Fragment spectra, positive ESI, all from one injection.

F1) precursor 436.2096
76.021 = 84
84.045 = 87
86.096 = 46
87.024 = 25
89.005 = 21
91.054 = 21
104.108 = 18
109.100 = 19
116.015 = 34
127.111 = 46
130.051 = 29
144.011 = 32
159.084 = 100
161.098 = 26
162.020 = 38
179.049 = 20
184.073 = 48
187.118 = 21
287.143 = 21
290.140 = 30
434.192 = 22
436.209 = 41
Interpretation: Low-mass fragments fit 104.108 C5H14NO+, 91.054 C7H7+, 86.096 C5H12N+, 84.045 C4H6NO+. Retention time: 2.5 min.

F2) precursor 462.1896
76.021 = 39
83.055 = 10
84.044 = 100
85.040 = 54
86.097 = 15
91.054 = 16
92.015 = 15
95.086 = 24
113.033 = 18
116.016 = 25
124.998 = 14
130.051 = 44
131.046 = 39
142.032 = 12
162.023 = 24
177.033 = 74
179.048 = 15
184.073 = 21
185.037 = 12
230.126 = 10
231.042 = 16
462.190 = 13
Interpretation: Ion C19H32N3O8S+, likely [M+H]+ of C19H31N3O8S; structure open. Retention time: 2.5 min.
Peak assignments: 462.190 C19H32N3O8S+ (precursor); 184.073 C9H12O4+•; 162.023 C5H8NO3S+; 142.032 C6H8NOS+; 131.046 C4H7N2O3+; 124.998 C4HN2O3+; 116.016 C4H6NOS+; 95.086 C7H11+; 91.054 C7H7+; 86.097 C5H12N+; 85.040 C3H5N2O+; 84.044 C4H6NO+; 76.021 C2H6NS+

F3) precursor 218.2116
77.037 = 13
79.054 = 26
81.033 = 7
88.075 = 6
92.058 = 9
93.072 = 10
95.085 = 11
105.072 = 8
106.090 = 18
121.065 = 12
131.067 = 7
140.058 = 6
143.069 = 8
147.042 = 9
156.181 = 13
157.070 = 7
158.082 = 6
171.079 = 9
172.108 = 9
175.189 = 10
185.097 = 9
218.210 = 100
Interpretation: Best ion formula, uncertain: C12H28NO2+. Retention time: 2.6 min.

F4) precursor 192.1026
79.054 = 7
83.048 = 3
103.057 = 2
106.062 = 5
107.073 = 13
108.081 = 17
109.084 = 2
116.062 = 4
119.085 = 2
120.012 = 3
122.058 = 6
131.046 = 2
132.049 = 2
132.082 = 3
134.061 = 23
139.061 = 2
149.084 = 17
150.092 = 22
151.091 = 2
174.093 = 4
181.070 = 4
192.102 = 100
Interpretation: Composition C11H14NO2+; not identified further. This scan alone may not settle the call. Retention time: 2.5 min.
Peak assignments: 192.102 C11H14NO2+ (precursor); 150.092 C9H12NO+ loss of C2H2O; 149.084 C9H11NO+•; 134.061 C8H8NO+ loss of C3H6O; 119.085 C9H11+ loss of C2H3NO2; 116.062 C9H8+•; 108.081 C7H10N+ loss of C4H4O2; 107.073 C7H9N+•; 83.048 C5H7O+; 79.054 C6H7+

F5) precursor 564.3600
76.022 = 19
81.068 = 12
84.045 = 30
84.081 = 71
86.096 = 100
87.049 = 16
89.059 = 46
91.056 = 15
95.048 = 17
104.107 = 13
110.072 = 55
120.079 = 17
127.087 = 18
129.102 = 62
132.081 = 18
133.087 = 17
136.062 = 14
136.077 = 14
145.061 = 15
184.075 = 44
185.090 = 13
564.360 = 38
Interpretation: Low-mass fragments fit 132.081 C9H10N+, 127.087 C6H11N2O+, 104.107 C5H14NO+, 89.059 C4H9O2+, 86.096 C5H12N+, 84.081 C5H10N+, 84.045 C4H6NO+. Retention time: 2.5 min.

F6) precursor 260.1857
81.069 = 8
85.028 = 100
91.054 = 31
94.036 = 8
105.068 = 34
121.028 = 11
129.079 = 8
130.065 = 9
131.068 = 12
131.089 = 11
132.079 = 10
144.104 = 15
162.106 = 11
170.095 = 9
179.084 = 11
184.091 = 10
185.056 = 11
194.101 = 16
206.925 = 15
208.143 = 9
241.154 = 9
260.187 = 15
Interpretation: Best ion formula, uncertain: C13H26NO4+. Retention time: 2.5 min.
Peak assignments: 260.187 C13H26NO4+ (precursor); 130.065 C9H8N+; 121.028 C7H5O2+; 91.054 C7H7+; 85.028 C4H5O2+; 81.069 C6H9+

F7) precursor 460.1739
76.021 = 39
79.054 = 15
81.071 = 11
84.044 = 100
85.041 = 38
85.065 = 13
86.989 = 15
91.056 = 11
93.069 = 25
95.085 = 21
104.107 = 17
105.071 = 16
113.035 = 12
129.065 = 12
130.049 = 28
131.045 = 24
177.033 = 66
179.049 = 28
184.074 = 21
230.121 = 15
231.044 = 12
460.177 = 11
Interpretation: Best ion formula, uncertain: C19H30N3O8S+. Retention time: 2.5 min.
Ranked candidates for C19H29N3O8S [M+H]+: 0.10 CCC=CC=CC(CC(=O)O)SCC(NC(=O)CCC(N)C(=O)O)C(=O)NCC(=O)O (in silico); 0.90 none of these
Peak assignments: 460.177 C19H30N3O8S+ (precursor); 230.121 C11H20NO2S+; 184.074 C4H14N3O3S+; 131.045 C4H7N2O3+; 130.049 C5H8NO3+; 129.065 C5H9N2O2+; 113.035 C4H5N2O2+; 104.107 C5H14NO+; 95.085 C7H11+; 93.069 C7H9+; 86.989 C3H3OS+; 85.065 C5H9O+; 84.044 C4H6NO+; 81.071 C6H9+; 79.054 C6H7+; 76.021 C2H6NS+

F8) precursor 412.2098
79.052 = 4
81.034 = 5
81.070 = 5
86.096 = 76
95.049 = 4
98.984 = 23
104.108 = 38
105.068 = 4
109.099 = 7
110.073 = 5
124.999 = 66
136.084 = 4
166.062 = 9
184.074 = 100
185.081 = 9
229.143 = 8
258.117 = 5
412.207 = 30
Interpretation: Tentatively the lipid LPC 9:1;O (C17H34NO8P, [M+H]+). Retention time: 2.5 min.
Peak assignments: 412.207 C17H35NO8P+ (precursor); 229.143 C12H21O4+; 185.081 C9H13O4+; 184.074 C5H15NO4P+; 166.062 C5H13NO3P+; 124.999 C2H6O4P+; 98.984 H4O4P+; 95.049 C6H7O+; 86.096 C5H12N+; 81.070 C6H9+; 81.034 C5H5O+

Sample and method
Mass spectrometer: maXis
Run type: pooled QC
Project: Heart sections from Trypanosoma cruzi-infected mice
